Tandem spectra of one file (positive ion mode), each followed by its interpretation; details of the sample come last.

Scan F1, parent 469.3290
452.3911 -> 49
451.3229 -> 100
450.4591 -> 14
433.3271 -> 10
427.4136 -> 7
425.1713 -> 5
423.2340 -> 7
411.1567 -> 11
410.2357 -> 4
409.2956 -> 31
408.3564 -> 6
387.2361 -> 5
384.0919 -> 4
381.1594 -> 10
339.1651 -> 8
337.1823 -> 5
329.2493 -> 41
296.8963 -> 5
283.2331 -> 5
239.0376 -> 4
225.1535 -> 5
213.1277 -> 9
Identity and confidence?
Ion formula probably C28H46NaO4+. This ion alone may not settle the call. RT = 2004 s

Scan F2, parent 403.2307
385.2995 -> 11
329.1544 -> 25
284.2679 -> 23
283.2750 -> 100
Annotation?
Ion formula probably C20H35O8+. A better scan would help confirm this. Some main peaks are unassigned, so the spectrum may be mixed. RT = 1875 s

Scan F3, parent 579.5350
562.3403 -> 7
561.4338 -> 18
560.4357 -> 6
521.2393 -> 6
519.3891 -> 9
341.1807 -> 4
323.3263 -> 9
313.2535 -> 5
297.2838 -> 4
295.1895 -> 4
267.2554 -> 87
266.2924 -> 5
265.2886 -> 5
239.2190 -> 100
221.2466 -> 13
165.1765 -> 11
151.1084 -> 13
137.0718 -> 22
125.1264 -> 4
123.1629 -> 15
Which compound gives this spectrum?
Ion formula C37H71O4+; adduct and structure open. A better scan would help confirm this. RT = 1776 s

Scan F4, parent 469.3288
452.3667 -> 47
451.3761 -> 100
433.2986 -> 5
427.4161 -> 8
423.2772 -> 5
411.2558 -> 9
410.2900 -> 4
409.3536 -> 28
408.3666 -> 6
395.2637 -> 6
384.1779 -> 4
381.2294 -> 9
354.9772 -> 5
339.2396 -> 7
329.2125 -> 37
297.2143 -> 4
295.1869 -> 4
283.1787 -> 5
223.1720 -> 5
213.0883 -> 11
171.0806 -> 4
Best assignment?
Ion formula probably C28H46NaO4+. This ion alone may not settle the call. RT = 1887 s

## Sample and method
Organism: Homo sapiens
Mass spectrometer: LTQ Velos ETD
Method: LC-MS/MS lipidomics positive mode
Clinical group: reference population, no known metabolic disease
Material: blood plasma
Dataset: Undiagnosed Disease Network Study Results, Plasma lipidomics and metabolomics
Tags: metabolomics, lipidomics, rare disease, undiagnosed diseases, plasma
